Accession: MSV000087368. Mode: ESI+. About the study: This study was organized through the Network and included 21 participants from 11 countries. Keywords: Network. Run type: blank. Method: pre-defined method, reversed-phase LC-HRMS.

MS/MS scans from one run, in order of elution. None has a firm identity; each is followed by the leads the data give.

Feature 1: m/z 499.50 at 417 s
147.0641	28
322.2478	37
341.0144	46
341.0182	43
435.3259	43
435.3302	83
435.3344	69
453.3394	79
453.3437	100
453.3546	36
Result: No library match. No formula scored well.

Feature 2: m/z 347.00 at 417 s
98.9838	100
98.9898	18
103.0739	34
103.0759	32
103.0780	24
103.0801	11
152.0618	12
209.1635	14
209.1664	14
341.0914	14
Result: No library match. No formula scored well.

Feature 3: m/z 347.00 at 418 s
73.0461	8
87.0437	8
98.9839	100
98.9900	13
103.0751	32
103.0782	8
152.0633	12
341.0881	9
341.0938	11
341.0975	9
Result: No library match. No formula scored well. Fragments with one fitting formula: 103.0751 C5H11O2+, 87.0437 C4H7O2+.

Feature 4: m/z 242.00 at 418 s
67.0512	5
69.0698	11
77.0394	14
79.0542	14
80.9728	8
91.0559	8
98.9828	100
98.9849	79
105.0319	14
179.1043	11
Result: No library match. No formula scored well.

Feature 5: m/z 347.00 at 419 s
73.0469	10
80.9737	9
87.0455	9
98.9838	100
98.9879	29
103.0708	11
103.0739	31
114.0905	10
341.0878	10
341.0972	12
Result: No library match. No formula scored well.

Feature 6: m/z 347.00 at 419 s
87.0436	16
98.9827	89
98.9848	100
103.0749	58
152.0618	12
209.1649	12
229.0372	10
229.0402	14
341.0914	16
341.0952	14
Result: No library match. No formula scored well.

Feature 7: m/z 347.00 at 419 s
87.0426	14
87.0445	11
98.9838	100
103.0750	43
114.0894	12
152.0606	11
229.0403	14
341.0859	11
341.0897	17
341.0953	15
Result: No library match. No formula scored well. Fragments with one fitting formula: 103.0750 C5H11O2+, 87.0445 C4H7O2+.

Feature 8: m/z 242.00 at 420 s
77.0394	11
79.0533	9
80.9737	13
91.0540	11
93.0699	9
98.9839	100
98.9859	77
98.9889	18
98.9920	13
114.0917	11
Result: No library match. No formula scored well.

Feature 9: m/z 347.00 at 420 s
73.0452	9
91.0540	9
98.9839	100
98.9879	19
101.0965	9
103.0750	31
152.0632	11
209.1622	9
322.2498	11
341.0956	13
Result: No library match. No formula scored well. Fragments with one fitting formula: 103.0750 C5H11O2+, 101.0965 C6H13O+, 91.0540 C7H7+.

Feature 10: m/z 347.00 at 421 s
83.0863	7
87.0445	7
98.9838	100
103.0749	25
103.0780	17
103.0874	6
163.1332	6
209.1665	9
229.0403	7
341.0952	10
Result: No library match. No formula scored well. Fragments with one fitting formula: 87.0445 C4H7O2+.

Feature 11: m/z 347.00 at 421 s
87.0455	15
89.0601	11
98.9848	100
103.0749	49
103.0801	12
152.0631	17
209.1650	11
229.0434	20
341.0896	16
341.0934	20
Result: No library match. No formula scored well. Fragments with one fitting formula: 89.0601 C4H9O2+.

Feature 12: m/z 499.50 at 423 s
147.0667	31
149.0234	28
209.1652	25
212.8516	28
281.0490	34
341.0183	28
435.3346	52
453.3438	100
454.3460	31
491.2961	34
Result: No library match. No formula scored well. Fragments with one fitting formula: 147.0667 C7H7N4+.

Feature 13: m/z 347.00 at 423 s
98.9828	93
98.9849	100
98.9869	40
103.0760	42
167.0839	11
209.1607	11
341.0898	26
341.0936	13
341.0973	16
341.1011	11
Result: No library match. No formula scored well.

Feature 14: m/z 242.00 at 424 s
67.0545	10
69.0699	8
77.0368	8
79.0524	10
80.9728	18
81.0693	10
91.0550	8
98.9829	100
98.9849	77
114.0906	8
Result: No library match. No formula scored well.

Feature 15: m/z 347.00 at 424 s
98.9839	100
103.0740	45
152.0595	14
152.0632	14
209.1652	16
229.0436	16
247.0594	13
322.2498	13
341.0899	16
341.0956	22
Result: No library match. No formula scored well.

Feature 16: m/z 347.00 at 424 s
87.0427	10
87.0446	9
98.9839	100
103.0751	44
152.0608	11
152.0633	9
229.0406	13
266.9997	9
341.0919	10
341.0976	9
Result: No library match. No formula scored well. Fragments with one fitting formula: 103.0751 C5H11O2+.

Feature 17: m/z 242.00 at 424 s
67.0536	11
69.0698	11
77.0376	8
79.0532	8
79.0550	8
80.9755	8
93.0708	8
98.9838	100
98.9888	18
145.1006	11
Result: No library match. No formula scored well.

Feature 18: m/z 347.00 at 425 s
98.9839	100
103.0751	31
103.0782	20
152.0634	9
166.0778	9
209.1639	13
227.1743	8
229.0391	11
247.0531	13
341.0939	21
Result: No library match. No formula scored well. Fragments with one fitting formula: 103.0751 C5H11O2+.

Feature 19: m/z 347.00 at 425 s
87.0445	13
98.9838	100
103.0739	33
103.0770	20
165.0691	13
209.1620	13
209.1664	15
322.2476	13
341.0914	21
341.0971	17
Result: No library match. No formula scored well. Fragments with one fitting formula: 87.0445 C4H7O2+.

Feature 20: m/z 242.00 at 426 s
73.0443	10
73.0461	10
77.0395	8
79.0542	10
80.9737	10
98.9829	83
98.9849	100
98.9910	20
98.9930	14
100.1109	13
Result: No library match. No formula scored well.

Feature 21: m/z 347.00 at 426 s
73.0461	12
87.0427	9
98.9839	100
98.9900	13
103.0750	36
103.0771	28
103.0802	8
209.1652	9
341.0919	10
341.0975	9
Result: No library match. No formula scored well. Fragments with one fitting formula: 103.0750 C5H11O2+.

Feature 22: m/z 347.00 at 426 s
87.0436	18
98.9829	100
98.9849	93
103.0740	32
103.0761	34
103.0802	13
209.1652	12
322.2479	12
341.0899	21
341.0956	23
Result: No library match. No formula scored well. Fragments with one fitting formula: 87.0436 C4H7O2+.

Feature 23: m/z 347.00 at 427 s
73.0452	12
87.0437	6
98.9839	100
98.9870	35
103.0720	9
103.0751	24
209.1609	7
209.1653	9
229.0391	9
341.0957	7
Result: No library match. No formula scored well. Fragments with one fitting formula: 103.0751 C5H11O2+, 87.0437 C4H7O2+.

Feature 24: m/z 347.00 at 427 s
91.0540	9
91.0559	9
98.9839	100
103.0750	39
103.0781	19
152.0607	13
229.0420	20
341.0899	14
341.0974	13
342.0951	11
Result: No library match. No formula scored well. Fragments with one fitting formula: 103.0750 C5H11O2+, 91.0540 C7H7+.

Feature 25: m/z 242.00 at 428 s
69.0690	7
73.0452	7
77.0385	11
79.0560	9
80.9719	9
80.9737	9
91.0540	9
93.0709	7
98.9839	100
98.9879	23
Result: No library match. No formula scored well.

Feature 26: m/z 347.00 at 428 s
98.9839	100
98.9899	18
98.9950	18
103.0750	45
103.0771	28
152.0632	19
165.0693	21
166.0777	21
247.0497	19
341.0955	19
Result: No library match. No formula scored well. Fragments with one fitting formula: 103.0750 C5H11O2+.

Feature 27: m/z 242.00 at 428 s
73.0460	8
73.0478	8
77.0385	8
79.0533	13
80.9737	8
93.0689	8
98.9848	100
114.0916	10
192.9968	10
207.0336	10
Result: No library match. No formula scored well.

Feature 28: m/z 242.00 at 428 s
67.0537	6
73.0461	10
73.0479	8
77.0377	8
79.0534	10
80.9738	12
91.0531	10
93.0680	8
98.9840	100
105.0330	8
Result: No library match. No formula scored well.

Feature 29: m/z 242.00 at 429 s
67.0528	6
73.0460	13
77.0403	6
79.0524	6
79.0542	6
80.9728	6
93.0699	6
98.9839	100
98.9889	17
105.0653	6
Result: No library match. No formula scored well.

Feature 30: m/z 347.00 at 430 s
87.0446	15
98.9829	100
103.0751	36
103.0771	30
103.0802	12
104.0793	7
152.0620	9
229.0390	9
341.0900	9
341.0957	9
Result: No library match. No formula scored well. Fragments with one fitting formula: 103.0751 C5H11O2+.
